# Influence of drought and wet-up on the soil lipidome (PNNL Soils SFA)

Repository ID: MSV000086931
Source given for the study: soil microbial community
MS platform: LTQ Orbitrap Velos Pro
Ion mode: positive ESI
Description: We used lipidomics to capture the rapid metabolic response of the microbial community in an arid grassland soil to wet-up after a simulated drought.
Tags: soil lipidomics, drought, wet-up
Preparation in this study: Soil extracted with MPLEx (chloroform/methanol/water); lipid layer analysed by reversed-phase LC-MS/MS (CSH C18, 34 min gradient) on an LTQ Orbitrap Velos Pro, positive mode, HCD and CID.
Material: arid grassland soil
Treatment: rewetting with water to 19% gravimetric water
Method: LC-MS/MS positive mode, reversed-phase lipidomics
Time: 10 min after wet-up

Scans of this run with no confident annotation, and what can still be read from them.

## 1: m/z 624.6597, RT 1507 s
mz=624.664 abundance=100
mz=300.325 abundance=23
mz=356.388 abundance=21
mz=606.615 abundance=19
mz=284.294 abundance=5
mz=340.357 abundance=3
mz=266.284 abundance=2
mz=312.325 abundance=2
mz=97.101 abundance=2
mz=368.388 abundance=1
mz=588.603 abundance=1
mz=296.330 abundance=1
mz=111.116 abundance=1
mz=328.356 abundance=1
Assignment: Best ion formula, uncertain: C41H86NO2+. This scan alone may not settle the call.
Annotated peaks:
- 624.664: precursor
- 368.388: C24H50NO+
- 356.388: C23H50NO+
- 340.357: C22H46NO+
- 328.356: C21H46NO+
- 312.325: C20H42NO+
- 300.325: C19H42NO+
- 296.330: C20H42N+
- 284.294: C18H38NO+
- 266.284: C18H36N+
- 111.116: C8H15+
- 97.101: C7H13+

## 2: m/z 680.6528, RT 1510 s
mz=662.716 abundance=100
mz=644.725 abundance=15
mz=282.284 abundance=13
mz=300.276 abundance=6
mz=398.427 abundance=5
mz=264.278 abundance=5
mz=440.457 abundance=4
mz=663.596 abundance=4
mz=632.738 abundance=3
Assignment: Best ion formula, uncertain: C43H86NO4+. Much of the strong signal is not assigned to this ion.

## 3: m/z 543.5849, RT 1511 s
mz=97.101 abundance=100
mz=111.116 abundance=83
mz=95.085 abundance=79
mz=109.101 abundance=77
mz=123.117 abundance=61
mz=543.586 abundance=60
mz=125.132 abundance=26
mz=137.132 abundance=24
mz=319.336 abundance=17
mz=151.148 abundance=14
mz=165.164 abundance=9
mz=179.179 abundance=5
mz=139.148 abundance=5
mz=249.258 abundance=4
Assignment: Best ion formula, uncertain: C39H75+.
Annotated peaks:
- 543.586: precursor
- 319.336: C23H43+
- 179.179: C13H23+
- 165.164: C12H21+
- 151.148: C11H19+
- 139.148: C10H19+
- 137.132: C10H17+
- 125.132: C9H17+
- 123.117: C9H15+
- 111.116: C8H15+
- 109.101: C8H13+
- 97.101: C7H13+
- 95.085: C7H11+

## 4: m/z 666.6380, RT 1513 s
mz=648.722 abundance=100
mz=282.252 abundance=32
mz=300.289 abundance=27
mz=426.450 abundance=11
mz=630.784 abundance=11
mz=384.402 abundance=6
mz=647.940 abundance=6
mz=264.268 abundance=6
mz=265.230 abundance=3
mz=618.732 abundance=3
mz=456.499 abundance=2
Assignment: Best ion formula, uncertain: C42H84NO4+. Much of the strong signal is not assigned to this ion.

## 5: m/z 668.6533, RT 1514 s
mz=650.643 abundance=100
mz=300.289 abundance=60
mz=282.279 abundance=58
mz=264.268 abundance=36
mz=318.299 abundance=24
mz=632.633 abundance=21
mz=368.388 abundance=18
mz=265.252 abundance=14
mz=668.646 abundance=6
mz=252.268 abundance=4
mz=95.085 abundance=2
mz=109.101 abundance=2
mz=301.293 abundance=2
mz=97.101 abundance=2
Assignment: Probably Cer 42:0;O3, C42H85NO4, as [M+H]+.
Annotated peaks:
- 668.646: precursor
- 650.643: C42H84NO3+
- 632.633: C42H82NO2+
- 368.388: C24H50NO+
- 318.299: C18H40NO3+
- 300.289: C18H38NO2+
- 282.279: C18H36NO+
- 265.252: C18H33O+
- 264.268: C18H34N+
- 252.268: C17H34N+

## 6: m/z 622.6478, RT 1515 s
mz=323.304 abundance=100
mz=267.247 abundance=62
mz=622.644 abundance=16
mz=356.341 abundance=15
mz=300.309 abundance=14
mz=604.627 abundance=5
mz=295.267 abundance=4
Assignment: Best ion formula, uncertain: C41H84NO2+. This scan alone may not settle the call. Much of the strong signal is not assigned to this ion.

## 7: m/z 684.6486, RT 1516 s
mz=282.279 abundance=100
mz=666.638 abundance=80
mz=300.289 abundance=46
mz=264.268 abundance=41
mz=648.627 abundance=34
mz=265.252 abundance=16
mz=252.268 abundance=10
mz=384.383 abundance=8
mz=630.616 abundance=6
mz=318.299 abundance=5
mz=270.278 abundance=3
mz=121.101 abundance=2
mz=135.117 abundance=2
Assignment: Tentatively the lipid Cer 42:0;O4 (C42H85NO5, [M+H]+).
Annotated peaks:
- 666.638: C42H84NO4+
- 648.627: C42H82NO3+
- 630.616: C42H80NO2+
- 384.383: C24H50NO2+
- 318.299: C18H40NO3+
- 300.289: C18H38NO2+
- 282.279: C18H36NO+
- 265.252: C18H33O+
- 264.268: C18H34N+
- 252.268: C17H34N+

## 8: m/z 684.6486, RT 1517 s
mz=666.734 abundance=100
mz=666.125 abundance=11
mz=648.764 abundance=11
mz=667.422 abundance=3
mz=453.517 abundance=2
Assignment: Best ion formula, uncertain: C42H86NO5+. Much of the strong signal is not assigned to this ion.

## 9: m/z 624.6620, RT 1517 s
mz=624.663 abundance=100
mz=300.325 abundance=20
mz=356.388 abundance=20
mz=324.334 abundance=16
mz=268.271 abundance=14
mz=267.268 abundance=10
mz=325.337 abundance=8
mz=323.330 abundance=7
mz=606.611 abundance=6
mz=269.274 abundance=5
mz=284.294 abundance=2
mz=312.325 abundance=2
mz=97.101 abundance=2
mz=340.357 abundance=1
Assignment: Best ion formula, uncertain: C41H86NO2+. This scan alone may not settle the call.
Annotated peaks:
- 624.663: precursor
- 356.388: C23H50NO+
- 340.357: C22H46NO+
- 323.330: C22H43O+
- 312.325: C20H42NO+
- 300.325: C19H42NO+
- 284.294: C18H38NO+
- 267.268: C18H35O+
- 97.101: C7H13+

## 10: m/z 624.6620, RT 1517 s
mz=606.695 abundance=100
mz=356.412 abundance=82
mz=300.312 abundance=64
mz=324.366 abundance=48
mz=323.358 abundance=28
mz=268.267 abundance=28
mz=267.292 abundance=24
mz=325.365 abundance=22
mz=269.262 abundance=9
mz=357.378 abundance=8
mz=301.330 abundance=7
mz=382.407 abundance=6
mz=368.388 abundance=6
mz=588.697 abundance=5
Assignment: Best ion formula, uncertain: C41H86NO2+. This scan alone may not settle the call. Much of the strong signal is not assigned to this ion.

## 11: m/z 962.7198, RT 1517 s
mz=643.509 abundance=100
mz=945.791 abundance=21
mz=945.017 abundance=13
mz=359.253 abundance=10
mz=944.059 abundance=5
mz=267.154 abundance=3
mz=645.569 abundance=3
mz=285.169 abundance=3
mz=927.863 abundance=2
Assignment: Ion formula C63H96NO6+; adduct and structure open. Likely class: Glycerolipids. This scan alone may not settle the call.

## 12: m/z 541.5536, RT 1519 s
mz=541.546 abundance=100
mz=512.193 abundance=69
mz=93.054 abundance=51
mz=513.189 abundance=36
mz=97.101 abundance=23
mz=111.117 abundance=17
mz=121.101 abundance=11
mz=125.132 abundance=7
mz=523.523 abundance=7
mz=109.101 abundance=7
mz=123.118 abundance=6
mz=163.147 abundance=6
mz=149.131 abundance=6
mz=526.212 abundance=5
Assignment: Small ions: 125.132 C9H17+, 121.101 C9H13+, 111.117 C8H15+, 109.101 C8H13+, 97.101 C7H13+, 93.054 C3H9O3+.

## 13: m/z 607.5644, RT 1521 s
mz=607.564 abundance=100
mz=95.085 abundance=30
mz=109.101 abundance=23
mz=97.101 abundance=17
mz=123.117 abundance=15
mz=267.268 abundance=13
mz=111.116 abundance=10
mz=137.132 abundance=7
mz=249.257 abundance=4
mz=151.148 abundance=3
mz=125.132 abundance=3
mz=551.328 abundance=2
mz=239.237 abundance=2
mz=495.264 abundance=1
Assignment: Ion formula C39H75O4+; adduct and structure open. Likely class: Glycerolipids.
Annotated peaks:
- 607.564: precursor
- 267.268: C18H35O+
- 249.257: C18H33+
- 239.237: C16H31O+
- 151.148: C11H19+
- 137.132: C10H17+
- 125.132: C9H17+
- 123.117: C9H15+
- 111.116: C8H15+
- 109.101: C8H13+
- 97.101: C7H13+
- 95.085: C7H11+

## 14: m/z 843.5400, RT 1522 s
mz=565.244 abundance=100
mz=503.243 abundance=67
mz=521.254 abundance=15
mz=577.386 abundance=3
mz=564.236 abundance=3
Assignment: Best ion formula, uncertain: C53H71N4O5+.
Annotated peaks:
- 565.244: C33H33N4O5+
- 521.254: C32H33N4O3+
- 503.243: C32H31N4O2+

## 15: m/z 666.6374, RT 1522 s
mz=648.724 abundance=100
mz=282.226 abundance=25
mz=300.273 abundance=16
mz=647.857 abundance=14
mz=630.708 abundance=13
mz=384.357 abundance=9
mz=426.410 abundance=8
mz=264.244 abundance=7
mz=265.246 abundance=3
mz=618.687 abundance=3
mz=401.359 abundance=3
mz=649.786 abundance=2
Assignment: Best ion formula, uncertain: C42H84NO4+. Much of the strong signal is not assigned to this ion.

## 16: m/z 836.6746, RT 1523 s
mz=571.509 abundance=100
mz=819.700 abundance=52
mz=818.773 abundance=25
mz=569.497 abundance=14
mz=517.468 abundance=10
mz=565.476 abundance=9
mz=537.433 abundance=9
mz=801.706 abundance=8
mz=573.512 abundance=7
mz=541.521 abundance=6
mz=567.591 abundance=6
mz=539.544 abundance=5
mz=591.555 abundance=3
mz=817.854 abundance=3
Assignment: Ion formula C53H90NO6+; adduct and structure open. Likely class: Glycerolipids. This scan alone may not settle the call.
Annotated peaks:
- 569.497: C41H63N+•

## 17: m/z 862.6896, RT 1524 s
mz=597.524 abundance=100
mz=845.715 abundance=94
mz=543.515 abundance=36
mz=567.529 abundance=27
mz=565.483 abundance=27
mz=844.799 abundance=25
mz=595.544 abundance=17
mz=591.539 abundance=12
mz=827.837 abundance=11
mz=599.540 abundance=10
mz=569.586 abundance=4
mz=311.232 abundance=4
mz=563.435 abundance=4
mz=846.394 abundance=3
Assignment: Best ion formula, uncertain: C55H92NO6+.

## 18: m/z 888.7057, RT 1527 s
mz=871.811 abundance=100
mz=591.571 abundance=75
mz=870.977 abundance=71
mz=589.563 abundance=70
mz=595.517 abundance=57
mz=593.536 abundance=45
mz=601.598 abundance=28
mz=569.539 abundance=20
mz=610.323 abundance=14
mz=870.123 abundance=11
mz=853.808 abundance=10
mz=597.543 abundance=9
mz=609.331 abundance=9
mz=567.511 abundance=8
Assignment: Best ion formula, uncertain: C57H94NO6+.

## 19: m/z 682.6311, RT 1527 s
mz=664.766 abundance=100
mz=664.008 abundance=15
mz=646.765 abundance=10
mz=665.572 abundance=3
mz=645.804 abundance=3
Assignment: Best ion formula, uncertain: C42H84NO5+. Much of the strong signal is not assigned to this ion.

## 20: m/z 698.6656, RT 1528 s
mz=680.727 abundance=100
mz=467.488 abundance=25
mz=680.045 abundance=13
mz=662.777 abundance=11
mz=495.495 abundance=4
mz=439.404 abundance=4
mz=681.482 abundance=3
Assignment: Ion formula C43H88NO5+; adduct and structure open. This scan alone may not settle the call. Much of the strong signal is not assigned to this ion.

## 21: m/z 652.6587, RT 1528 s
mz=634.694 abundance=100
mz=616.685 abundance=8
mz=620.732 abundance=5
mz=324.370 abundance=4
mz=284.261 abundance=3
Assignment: Ion formula C42H86NO3+; adduct and structure open. This scan alone may not settle the call. Much of the strong signal is not assigned to this ion.

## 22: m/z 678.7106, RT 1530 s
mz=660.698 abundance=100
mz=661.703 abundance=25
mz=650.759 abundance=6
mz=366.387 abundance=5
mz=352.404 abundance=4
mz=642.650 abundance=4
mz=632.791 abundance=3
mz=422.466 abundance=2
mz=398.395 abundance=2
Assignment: Best ion formula, uncertain: C45H92NO2+. This scan alone may not settle the call.
Annotated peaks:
- 660.698: C45H90NO+

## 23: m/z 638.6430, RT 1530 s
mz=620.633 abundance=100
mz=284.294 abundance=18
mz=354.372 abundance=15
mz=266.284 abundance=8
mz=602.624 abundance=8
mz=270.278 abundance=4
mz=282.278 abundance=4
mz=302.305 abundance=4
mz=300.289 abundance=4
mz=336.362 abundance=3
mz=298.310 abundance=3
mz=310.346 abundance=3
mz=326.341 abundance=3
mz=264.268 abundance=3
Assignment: Probably Cer 41:0;O2, C41H83NO3, as [M+H]+.
Annotated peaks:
- 620.633: C41H82NO2+
- 602.624: C41H80NO+
- 354.372: C23H48NO+
- 284.294: C18H38NO+
- 266.284: C18H36N+

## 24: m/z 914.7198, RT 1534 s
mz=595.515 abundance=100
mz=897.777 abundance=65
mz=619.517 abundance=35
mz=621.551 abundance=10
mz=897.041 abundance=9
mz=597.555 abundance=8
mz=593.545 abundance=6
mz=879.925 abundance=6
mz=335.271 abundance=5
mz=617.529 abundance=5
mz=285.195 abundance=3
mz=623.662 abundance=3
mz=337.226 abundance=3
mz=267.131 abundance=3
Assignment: Ion formula C59H96NO6+; adduct and structure open. Likely class: Glycerolipids. This scan alone may not settle the call.
Annotated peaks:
- 619.517: C38H69NO5+•
- 617.529: C43H69O2+
- 335.271: C25H35+

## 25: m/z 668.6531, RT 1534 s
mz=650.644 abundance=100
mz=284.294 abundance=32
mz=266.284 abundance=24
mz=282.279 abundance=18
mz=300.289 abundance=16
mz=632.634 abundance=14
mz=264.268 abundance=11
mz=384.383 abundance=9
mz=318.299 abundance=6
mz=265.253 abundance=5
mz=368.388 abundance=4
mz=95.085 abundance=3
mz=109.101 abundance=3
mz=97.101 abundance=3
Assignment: Ion C42H86NO4+, likely [M+H]+ of C42H85NO4; structure open. Likely class: Sphingolipids.
Annotated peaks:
- 650.644: C42H84NO3+
- 632.634: C42H82NO2+
- 384.383: C24H50NO2+
- 368.388: C24H50NO+
- 318.299: C18H40NO3+
- 300.289: C18H38NO2+
- 284.294: C18H38NO+
- 282.279: C18H36NO+
- 266.284: C18H36N+
- 265.253: C18H33O+
- 264.268: C18H34N+

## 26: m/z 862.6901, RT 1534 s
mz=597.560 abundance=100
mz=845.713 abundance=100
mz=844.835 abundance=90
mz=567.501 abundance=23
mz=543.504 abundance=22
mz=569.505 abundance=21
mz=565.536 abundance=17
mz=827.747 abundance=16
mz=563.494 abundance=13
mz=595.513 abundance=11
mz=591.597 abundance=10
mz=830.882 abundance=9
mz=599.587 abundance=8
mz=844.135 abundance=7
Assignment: Best ion formula, uncertain: C55H92NO6+.

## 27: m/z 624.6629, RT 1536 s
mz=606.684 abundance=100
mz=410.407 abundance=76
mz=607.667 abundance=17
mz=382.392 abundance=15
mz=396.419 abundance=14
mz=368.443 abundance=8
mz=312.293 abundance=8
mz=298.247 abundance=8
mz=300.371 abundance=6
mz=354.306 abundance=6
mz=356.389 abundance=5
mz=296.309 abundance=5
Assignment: Best ion formula, uncertain: C41H86NO2+. This scan alone may not settle the call.

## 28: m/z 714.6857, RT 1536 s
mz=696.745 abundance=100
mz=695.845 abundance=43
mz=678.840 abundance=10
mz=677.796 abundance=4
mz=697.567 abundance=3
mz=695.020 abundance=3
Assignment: Ion formula C44H90NO5+; adduct and structure open. What was isolated is the M+2 isotope of that ion.

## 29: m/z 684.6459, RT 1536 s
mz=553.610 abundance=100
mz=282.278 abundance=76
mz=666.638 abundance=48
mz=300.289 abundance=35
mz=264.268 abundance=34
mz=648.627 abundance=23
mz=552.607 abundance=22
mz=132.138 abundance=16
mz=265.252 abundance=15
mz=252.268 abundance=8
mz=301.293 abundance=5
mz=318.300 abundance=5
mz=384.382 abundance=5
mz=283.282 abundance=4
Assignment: Ion formula C42H86NO5+; adduct and structure open. Likely class: Sphingolipids.
Annotated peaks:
- 666.638: C42H84NO4+
- 648.627: C42H82NO3+
- 552.607: C37H78NO+
- 384.382: C24H50NO2+
- 318.300: C18H40NO3+
- 300.289: C18H38NO2+
- 282.278: C18H36NO+
- 265.252: C18H33O+
- 264.268: C18H34N+
- 252.268: C17H34N+
- 132.138: C7H18NO+
